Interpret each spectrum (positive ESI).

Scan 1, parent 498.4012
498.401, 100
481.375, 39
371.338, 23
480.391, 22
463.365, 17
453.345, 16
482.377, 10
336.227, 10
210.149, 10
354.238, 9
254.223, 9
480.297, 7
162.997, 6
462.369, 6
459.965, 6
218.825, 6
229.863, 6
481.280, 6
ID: Best ion formula, uncertain: C26H52N5O4+. (p = 0.81). RT 31.1 min.
Peak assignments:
- 498.401 = C26H52N5O4+ (precursor)
- 481.375 = C26H49N4O4+ (NH3 lost)
- 480.391 = C26H50N5O3+ (H2O lost)
- 463.365 = C26H47N4O3+ (H2O + NH3 lost)
- 453.345 = C24H45N4O4+ (C2H7N lost)
- 371.338 = C20H43N4O2+
- 354.238 = C18H32N3O4+
- 254.223 = C14H28N3O+
- 210.149 = C12H20NO2+

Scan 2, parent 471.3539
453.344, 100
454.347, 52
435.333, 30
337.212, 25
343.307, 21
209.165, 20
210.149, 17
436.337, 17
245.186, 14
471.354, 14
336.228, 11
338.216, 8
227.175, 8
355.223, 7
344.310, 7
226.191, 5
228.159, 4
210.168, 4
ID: Likely NCCCCCCNC(=O)CCCCC(=O)NCCCCCCNC(=O)CCCCC(=O)O (C24H46N4O5, [M+H]+). Class: Fatty Acyls. (p = 0.73). RT 31.4 min.
Candidates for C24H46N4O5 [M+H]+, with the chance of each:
- NCCCCCCNC(=O)CCCCC(=O)NCCCCCCNC(=O)CCCCC(=O)O, p=73%
- not listed, p=27%
Peak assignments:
- 471.354 = C24H47N4O5+ (precursor)
- 453.344 = C24H45N4O4+ (H2O lost)
- 435.333 = C24H43N4O3+ (2 H2O lost)
- 355.223 = C18H31N2O5+ from *C(=O)CCCCC(=O)NCCCCCCNC(=O)CCCCC(=O)O
- 343.307 = C18H39N4O2+ from *NCCCCCCNC(=O)CCCCC(=O)NCCCCCCN
- 336.228 = C20H32O4+•
- 245.186 = C12H25N2O3+ from *NCCCCCCNC(=O)CCCCC(=O)O
- 228.159 = C12H22NO3+ from *CCCCCCNC(=O)CCCCC(=O)O
- 227.175 = C12H23N2O2+ from *C(=O)CCCCC(=O)NCCCCCCN
- 226.191 = C12H24N3O+
- 210.149 = C12H20NO2+
- 209.165 = C12H21N2O+

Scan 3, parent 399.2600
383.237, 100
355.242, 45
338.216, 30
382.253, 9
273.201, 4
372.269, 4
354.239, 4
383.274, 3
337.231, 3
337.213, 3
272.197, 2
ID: The ion is C19H35N4O5+. This scan alone may not settle the call. Much of the strong signal is not assigned to this ion. RT 31.5 min.

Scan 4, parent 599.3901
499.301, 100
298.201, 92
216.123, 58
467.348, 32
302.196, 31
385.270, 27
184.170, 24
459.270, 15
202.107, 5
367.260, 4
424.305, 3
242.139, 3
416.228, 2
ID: Formula candidates: C31H55N2O9+, score 0.13. Losses from the precursor: C5H8O4 to 467.348. RT 31.8 min.

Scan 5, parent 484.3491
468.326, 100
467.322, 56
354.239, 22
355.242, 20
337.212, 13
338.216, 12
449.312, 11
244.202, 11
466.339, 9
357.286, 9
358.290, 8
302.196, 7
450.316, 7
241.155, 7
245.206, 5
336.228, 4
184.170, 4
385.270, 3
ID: Likely formula C24H45N5O5 ([M+H]+, ion C24H46N5O5+). RT 31.8 min.

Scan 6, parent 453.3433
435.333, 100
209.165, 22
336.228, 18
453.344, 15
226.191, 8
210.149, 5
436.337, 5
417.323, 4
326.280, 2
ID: [M+H]+ of C24H44N4O4; best candidate, uncertain: O=C1CCCCC(=O)NCCCCCCNC(=O)CCCCC(=O)NCCCCCCN1. Class: Lactams. (p = 0.65). RT 32.2 min.
Candidates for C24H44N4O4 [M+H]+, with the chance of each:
- O=C1CCCCC(=O)NCCCCCCNC(=O)CCCCC(=O)NCCCCCCN1, p=65%
- O=C1CCCCCNC(=O)CCCCCNC(=O)CCCCCNC(=O)CCCCCN1, p=8%
- not listed, p=27%
Peak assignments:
- 453.344 = C24H45N4O4+ (precursor)
- 435.333 = C24H43N4O3+ (H2O lost)
- 417.323 = C24H41N4O2+ (2 H2O lost)
- 336.228 = C18H30N3O3+
- 226.191 = C12H24N3O+
- 210.149 = C12H20NO2+
- 209.165 = C12H21N2O+

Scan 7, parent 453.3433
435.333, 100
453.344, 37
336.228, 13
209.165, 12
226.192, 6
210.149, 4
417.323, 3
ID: [M+H]+ of C24H44N4O4; best candidate, uncertain: O=C1CCCCC(=O)NCCCCCCNC(=O)CCCCC(=O)NCCCCCCN1. (p = 0.64). RT 32.6 min.
Candidates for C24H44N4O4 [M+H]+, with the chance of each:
- O=C1CCCCC(=O)NCCCCCCNC(=O)CCCCC(=O)NCCCCCCN1, p=64%
- O=C1CCCCCNC(=O)CCCCCNC(=O)CCCCCNC(=O)CCCCCN1, p=8%
- not listed, p=28%
Peak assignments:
- 453.344 = C24H45N4O4+ (precursor)
- 435.333 = C24H43N4O3+ (H2O lost)
- 336.228 = C18H30N3O3+
- 226.192 = C12H24N3O+
- 209.165 = C12H21N2O+

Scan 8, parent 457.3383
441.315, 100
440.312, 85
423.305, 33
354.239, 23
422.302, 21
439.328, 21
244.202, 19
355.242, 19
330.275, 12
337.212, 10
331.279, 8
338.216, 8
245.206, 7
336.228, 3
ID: Likely formula C23H44N4O5 ([M+H]+, ion C23H45N4O5+). (p = 0.84). RT 33.0 min.
Peak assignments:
- 440.312 = C23H42N3O5+ (NH3 lost)
- 439.328 = C23H43N4O4+ (H2O lost)
- 422.302 = C23H40N3O4+ (H2O + NH3 lost)
- 354.239 = C18H32N3O4+
- 330.275 = C17H36N3O3+
- 244.202 = C12H26N3O2+

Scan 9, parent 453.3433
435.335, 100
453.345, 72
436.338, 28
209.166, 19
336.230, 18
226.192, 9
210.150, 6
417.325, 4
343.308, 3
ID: [M+H]+ of C24H44N4O4; best candidate, uncertain: O=C1CCCCC(=O)NCCCCCCNC(=O)CCCCC(=O)NCCCCCCN1. (p = 0.65). RT 33.3 min.
Candidates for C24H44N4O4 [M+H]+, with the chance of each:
- O=C1CCCCC(=O)NCCCCCCNC(=O)CCCCC(=O)NCCCCCCN1, p=65%
- O=C1CCCCCNC(=O)CCCCCNC(=O)CCCCCNC(=O)CCCCCN1, p=8%
- not listed, p=27%
Peak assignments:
- 453.345 = C24H45N4O4+ (precursor)
- 435.335 = C24H43N4O3+ (H2O lost)
- 417.325 = C24H41N4O2+ (2 H2O lost)
- 226.192 = C12H24N3O+
- 210.150 = C12H20NO2+
- 209.166 = C12H21N2O+

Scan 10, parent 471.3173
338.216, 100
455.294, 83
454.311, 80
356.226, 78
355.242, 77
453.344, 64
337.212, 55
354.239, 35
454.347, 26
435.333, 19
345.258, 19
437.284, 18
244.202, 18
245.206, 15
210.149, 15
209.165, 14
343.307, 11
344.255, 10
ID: The ion is C23H43N4O6+. This scan alone may not settle the call. RT 33.4 min.

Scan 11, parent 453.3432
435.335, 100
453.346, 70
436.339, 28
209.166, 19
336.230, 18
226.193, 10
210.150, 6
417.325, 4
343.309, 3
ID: [M+H]+ of C24H44N4O4; best candidate, uncertain: O=C1CCCCC(=O)NCCCCCCNC(=O)CCCCC(=O)NCCCCCCN1. Class: Lactams. (p = 0.65). RT 33.9 min.
Candidates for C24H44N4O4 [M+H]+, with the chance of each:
- O=C1CCCCC(=O)NCCCCCCNC(=O)CCCCC(=O)NCCCCCCN1, p=65%
- O=C1CCCCCNC(=O)CCCCCNC(=O)CCCCCNC(=O)CCCCCN1, p=8%
- not listed, p=27%
Peak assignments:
- 453.346 = C24H45N4O4+ (precursor)
- 435.335 = C24H43N4O3+ (H2O lost)
- 417.325 = C24H41N4O2+ (2 H2O lost)
- 210.150 = C12H20NO2+
- 209.166 = C12H21N2O+

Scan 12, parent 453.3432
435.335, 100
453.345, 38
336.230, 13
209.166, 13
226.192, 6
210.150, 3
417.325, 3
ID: [M+H]+ of C24H44N4O4; best candidate, uncertain: O=C1CCCCC(=O)NCCCCCCNC(=O)CCCCC(=O)NCCCCCCN1. Class: Lactams. (p = 0.64). RT 34.3 min.
Candidates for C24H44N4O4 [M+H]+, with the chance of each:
- O=C1CCCCC(=O)NCCCCCCNC(=O)CCCCC(=O)NCCCCCCN1, p=64%
- O=C1CCCCCNC(=O)CCCCCNC(=O)CCCCCNC(=O)CCCCCN1, p=8%
- not listed, p=28%
Peak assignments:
- 453.345 = C24H45N4O4+ (precursor)
- 435.335 = C24H43N4O3+ (H2O lost)
- 226.192 = C12H24N3O+
- 209.166 = C12H21N2O+

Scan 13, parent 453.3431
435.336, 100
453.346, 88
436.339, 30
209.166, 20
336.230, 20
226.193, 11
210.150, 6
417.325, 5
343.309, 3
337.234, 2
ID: [M+H]+ of C24H44N4O4; best candidate, uncertain: O=C1CCCCC(=O)NCCCCCCNC(=O)CCCCC(=O)NCCCCCCN1. Class: Lactams. (p = 0.65). RT 35.0 min.
Candidates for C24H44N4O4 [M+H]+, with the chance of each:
- O=C1CCCCC(=O)NCCCCCCNC(=O)CCCCC(=O)NCCCCCCN1, p=65%
- O=C1CCCCCNC(=O)CCCCCNC(=O)CCCCCNC(=O)CCCCCN1, p=8%
- not listed, p=27%
Peak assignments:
- 453.346 = C24H45N4O4+ (precursor)
- 435.336 = C24H43N4O3+ (H2O lost)
- 417.325 = C24H41N4O2+ (2 H2O lost)
- 210.150 = C12H20NO2+
- 209.166 = C12H21N2O+

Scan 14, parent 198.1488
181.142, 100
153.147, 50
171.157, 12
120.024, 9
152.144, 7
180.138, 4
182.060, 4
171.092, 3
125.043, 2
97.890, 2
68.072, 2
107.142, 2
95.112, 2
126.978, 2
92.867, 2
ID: The ion is C11H20NO2+. Much of the strong signal is not assigned to this ion. RT 35.4 min.

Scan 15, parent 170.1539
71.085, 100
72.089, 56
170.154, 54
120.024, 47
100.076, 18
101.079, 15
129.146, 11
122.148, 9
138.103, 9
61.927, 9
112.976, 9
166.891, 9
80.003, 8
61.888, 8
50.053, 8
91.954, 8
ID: Likely formula C10H19NO ([M+H]+, ion C10H20NO+). RT 35.6 min.

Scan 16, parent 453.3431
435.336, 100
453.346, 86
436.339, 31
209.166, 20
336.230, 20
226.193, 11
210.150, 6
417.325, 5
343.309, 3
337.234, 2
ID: [M+H]+ of C24H44N4O4; best candidate, uncertain: O=C1CCCCC(=O)NCCCCCCNC(=O)CCCCC(=O)NCCCCCCN1. Class: Lactams. (p = 0.65). RT 35.6 min.
Candidates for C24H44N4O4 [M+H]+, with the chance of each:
- O=C1CCCCC(=O)NCCCCCCNC(=O)CCCCC(=O)NCCCCCCN1, p=65%
- O=C1CCCCCNC(=O)CCCCCNC(=O)CCCCCNC(=O)CCCCCN1, p=8%
- not listed, p=27%
Peak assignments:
- 453.346 = C24H45N4O4+ (precursor)
- 435.336 = C24H43N4O3+ (H2O lost)
- 210.150 = C12H20NO2+
- 209.166 = C12H21N2O+

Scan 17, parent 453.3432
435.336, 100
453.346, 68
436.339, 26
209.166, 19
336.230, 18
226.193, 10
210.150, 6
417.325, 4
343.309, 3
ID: [M+H]+ of C24H44N4O4; best candidate, uncertain: O=C1CCCCC(=O)NCCCCCCNC(=O)CCCCC(=O)NCCCCCCN1. (p = 0.65). RT 36.1 min.
Candidates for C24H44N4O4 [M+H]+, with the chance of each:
- O=C1CCCCC(=O)NCCCCCCNC(=O)CCCCC(=O)NCCCCCCN1, p=65%
- O=C1CCCCCNC(=O)CCCCCNC(=O)CCCCCNC(=O)CCCCCN1, p=8%
- not listed, p=27%
Peak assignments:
- 453.346 = C24H45N4O4+ (precursor)
- 435.336 = C24H43N4O3+ (H2O lost)
- 417.325 = C24H41N4O2+ (2 H2O lost)
- 210.150 = C12H20NO2+
- 209.166 = C12H21N2O+

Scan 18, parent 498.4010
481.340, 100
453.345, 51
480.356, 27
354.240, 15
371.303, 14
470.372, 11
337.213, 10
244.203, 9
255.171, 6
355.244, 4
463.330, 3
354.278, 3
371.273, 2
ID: Losses from the precursor: C2H4 to 470.372, C2H7N to 453.345. RT 36.2 min.

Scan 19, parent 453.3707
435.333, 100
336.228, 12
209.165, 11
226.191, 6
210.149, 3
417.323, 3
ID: Formula candidates: C26H49N2O4+, score 0.10. RT 36.5 min.

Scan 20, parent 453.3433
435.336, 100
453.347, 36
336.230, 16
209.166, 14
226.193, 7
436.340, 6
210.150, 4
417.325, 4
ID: [M+H]+ of C24H44N4O4; best candidate, uncertain: O=C1CCCCC(=O)NCCCCCCNC(=O)CCCCC(=O)NCCCCCCN1. (p = 0.65). RT 36.5 min.
Candidates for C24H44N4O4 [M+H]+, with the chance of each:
- O=C1CCCCC(=O)NCCCCCCNC(=O)CCCCC(=O)NCCCCCCN1, p=65%
- O=C1CCCCCNC(=O)CCCCCNC(=O)CCCCCNC(=O)CCCCCN1, p=8%
- not listed, p=27%
Peak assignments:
- 453.347 = C24H45N4O4+ (precursor)
- 435.336 = C24H43N4O3+ (H2O lost)
- 210.150 = C12H20NO2+

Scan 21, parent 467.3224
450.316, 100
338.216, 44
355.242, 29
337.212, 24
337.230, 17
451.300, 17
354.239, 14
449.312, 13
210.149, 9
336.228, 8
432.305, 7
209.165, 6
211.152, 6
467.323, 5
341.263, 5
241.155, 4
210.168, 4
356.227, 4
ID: The ion is C24H43N4O5+. This scan alone may not settle the call. Much of the strong signal is not assigned to this ion. RT 36.5 min.

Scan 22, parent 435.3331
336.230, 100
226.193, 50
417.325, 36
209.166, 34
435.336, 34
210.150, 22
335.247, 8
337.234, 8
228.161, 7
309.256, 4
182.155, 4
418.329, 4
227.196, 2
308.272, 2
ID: The ion is C24H43N4O3+. This ion alone may not settle the call. RT 36.6 min.

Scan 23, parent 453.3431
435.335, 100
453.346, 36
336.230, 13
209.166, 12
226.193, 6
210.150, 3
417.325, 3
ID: [M+H]+ of C24H44N4O4; best candidate, uncertain: O=C1CCCCC(=O)NCCCCCCNC(=O)CCCCC(=O)NCCCCCCN1. (p = 0.64). RT 37.1 min.
Candidates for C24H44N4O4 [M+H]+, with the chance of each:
- O=C1CCCCC(=O)NCCCCCCNC(=O)CCCCC(=O)NCCCCCCN1, p=64%
- O=C1CCCCCNC(=O)CCCCCNC(=O)CCCCCNC(=O)CCCCCN1, p=8%
- not listed, p=28%
Peak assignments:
- 453.346 = C24H45N4O4+ (precursor)
- 435.335 = C24H43N4O3+ (H2O lost)
- 209.166 = C12H21N2O+

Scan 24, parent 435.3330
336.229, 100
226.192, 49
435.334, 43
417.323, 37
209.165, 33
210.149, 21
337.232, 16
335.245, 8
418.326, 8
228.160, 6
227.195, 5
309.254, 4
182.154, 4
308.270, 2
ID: Best ion formula, uncertain: C24H43N4O3+. This ion alone may not settle the call. (p = 0.75). RT 37.4 min.
Peak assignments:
- 435.334 = C24H43N4O3+ (precursor)
- 417.323 = C24H41N4O2+ (H2O lost)
- 336.229 = C18H30N3O3+ (C6H13N lost)
- 335.245 = C18H31N4O2+
- 309.254 = C18H33N2O2+
- 228.160 = C12H22NO3+
- 226.192 = C12H24N3O+
- 210.149 = C12H20NO2+
- 209.165 = C12H21N2O+

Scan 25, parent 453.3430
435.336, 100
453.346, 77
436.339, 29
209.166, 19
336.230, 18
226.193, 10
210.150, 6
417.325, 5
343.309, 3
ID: [M+H]+ of C24H44N4O4; best candidate, uncertain: O=C1CCCCC(=O)NCCCCCCNC(=O)CCCCC(=O)NCCCCCCN1. Class: Lactams. (p = 0.65). RT 37.8 min.
Candidates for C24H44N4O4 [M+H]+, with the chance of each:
- O=C1CCCCC(=O)NCCCCCCNC(=O)CCCCC(=O)NCCCCCCN1, p=65%
- O=C1CCCCCNC(=O)CCCCCNC(=O)CCCCCNC(=O)CCCCCN1, p=8%
- not listed, p=27%
Peak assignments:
- 453.346 = C24H45N4O4+ (precursor)
- 435.336 = C24H43N4O3+ (H2O lost)
- 417.325 = C24H41N4O2+ (2 H2O lost)
- 210.150 = C12H20NO2+
- 209.166 = C12H21N2O+

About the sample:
Source given for the study: environmental samples
Mass spectrometer: LTQ Orbitrap Velos Pro
Preparation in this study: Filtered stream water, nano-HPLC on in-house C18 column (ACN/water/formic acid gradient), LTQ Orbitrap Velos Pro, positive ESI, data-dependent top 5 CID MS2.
Time: day 21
Setting: East Elk stream
Treatment: DBNPA biocide
Health: hydraulic fracturing unimpacted
Material: stream water
Microcosm type: abiotic
Dataset: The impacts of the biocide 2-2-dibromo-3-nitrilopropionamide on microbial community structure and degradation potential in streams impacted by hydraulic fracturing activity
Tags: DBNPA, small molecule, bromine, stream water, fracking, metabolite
